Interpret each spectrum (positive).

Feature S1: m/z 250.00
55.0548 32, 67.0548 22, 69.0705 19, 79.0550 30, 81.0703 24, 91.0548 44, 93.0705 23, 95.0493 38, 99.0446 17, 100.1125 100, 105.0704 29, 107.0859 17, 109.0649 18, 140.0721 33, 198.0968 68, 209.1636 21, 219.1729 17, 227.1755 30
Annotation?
Fragments with one fitting formula: 95.0493 C6H7O+. Retention time: 298 s.

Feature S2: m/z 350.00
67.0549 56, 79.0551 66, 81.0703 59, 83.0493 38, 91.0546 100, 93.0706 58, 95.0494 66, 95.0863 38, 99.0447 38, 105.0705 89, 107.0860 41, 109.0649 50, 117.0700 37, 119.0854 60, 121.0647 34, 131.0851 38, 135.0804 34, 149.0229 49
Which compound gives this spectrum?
Fragments with one fitting formula: 119.0854 C9H11+, 117.0700 C9H9+, 109.0649 C7H9O+, 107.0860 C8H11+, 95.0494 C6H7O+, 91.0546 C7H7+, 83.0493 C5H7O+, 81.0703 C6H9+. Often a marker: 91.0546 (benzyl or tropylium); isomers are possible. Retention time: 435 s.

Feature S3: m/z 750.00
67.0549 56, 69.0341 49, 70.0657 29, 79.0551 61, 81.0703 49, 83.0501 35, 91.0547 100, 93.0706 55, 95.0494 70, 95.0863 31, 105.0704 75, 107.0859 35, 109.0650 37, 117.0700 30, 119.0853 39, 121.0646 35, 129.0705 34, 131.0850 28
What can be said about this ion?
Fragments with one fitting formula: 119.0853 C9H11+, 117.0700 C9H9+, 109.0650 C7H9O+, 107.0859 C8H11+, 95.0494 C6H7O+, 91.0547 C7H7+, 81.0703 C6H9+, 70.0657 C4H8N+. Often a marker: 91.0547 (benzyl or tropylium), 70.0657 (proline immonium); isomers are possible. Retention time: 453 s.

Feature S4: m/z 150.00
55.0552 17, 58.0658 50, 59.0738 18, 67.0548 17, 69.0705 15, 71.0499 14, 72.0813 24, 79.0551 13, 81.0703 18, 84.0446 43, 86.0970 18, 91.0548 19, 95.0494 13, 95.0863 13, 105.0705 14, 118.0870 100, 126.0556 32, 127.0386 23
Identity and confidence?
No annotation. Retention time: 394 s.

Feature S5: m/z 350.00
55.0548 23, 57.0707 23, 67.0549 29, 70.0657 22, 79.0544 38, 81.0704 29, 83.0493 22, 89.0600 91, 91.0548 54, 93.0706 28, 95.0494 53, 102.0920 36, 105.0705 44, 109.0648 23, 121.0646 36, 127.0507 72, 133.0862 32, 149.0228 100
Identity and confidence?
Fragments with one fitting formula: 127.0507 C5H7N2O2+, 109.0648 C7H9O+, 95.0494 C6H7O+, 89.0600 C4H9O2+, 83.0493 C5H7O+, 81.0704 C6H9+, 79.0544 C6H7+, 70.0657 C4H8N+. Often a marker: 89.0600 (polyethylene glycol unit), 70.0657 (proline immonium); isomers are possible. Retention time: 280 s.

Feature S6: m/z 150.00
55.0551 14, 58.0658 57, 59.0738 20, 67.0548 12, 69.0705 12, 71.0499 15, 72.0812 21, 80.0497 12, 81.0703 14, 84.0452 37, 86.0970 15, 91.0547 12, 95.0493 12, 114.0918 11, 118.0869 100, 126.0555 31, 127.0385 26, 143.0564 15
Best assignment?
Unknown. Retention time: 329 s.

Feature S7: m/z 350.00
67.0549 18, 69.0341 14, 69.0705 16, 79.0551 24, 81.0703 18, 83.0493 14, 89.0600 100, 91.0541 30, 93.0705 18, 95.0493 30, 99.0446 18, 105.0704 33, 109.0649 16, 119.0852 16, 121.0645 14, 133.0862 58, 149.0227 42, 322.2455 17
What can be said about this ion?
Fragments with one fitting formula: 119.0852 C9H11+, 109.0649 C7H9O+, 105.0704 C8H9+, 99.0446 C5H7O2+, 95.0493 C6H7O+, 91.0541 C7H7+, 89.0600 C4H9O2+, 83.0493 C5H7O+, 81.0703 C6H9+. Often a marker: 91.0541 (benzyl or tropylium), 89.0600 (polyethylene glycol unit); isomers are possible. Retention time: 347 s.

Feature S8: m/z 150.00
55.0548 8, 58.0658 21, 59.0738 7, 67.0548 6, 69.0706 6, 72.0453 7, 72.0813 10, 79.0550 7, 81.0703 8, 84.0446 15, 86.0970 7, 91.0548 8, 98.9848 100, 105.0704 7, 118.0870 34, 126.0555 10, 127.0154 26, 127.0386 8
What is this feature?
No confident match or formula. Retention time: 431 s.

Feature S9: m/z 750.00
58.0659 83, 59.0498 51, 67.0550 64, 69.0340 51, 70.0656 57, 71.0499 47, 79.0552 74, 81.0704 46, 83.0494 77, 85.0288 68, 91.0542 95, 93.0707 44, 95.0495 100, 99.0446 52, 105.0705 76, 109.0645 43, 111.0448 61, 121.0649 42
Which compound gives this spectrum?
Fragments with one fitting formula: 109.0645 C7H9O+, 95.0495 C6H7O+, 91.0542 C7H7+, 85.0288 C4H5O2+, 83.0494 C5H7O+, 81.0704 C6H9+, 70.0656 C4H8N+. Often a marker: 91.0542 (benzyl or tropylium), 70.0656 (proline immonium); isomers are possible. Retention time: 359 s.

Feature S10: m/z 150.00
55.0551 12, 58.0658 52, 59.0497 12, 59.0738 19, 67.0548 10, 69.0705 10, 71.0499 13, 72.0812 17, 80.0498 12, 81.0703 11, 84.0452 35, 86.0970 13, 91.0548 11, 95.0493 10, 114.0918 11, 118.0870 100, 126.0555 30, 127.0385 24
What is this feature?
No annotation. Retention time: 294 s.

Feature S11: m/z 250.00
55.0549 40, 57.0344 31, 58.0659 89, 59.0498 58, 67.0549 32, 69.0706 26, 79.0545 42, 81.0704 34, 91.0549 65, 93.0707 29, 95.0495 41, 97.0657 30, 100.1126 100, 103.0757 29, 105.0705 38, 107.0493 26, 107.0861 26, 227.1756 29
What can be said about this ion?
Fragments with one fitting formula: 95.0495 C6H7O+. Retention time: 345 s.

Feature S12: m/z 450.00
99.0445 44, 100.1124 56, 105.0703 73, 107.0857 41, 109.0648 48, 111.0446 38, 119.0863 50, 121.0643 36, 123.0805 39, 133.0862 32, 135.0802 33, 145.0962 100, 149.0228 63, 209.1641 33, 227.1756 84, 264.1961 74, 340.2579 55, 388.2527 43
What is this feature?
Fragments with one fitting formula: 111.0446 C6H7O2+, 109.0648 C7H9O+, 107.0857 C8H11+, 105.0703 C8H9+, 100.1124 C6H14N+, 99.0445 C5H7O2+. Retention time: 362 s.

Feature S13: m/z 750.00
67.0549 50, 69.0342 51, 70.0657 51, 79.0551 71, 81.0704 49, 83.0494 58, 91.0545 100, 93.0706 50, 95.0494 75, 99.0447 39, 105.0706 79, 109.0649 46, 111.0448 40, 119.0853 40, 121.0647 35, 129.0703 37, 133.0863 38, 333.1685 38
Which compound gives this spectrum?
Fragments with one fitting formula: 119.0853 C9H11+, 109.0649 C7H9O+, 95.0494 C6H7O+, 91.0545 C7H7+, 83.0494 C5H7O+, 81.0704 C6H9+. Often a marker: 91.0545 (benzyl or tropylium); isomers are possible. Retention time: 398 s.

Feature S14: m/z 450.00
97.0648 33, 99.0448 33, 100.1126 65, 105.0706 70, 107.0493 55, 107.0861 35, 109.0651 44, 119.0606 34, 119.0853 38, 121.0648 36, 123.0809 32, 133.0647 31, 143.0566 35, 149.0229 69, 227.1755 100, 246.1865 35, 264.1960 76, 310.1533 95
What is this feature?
Fragments with one fitting formula: 119.0853 C9H11+, 119.0606 C7H7N2+, 109.0651 C7H9O+, 107.0493 C7H7O+, 97.0648 C6H9O+. Retention time: 333 s.

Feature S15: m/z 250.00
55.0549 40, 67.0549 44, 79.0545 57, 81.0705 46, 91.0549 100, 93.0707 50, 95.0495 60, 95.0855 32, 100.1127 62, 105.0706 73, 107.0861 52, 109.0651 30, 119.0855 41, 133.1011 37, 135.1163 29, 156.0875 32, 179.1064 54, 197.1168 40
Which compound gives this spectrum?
Fragments with one fitting formula: 95.0495 C6H7O+. Retention time: 406 s.

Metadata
Organism listed for the study: Water
Material: river water passive sampler extract
Method: in-house method, reversed-phase LC-HRMS
MassIVE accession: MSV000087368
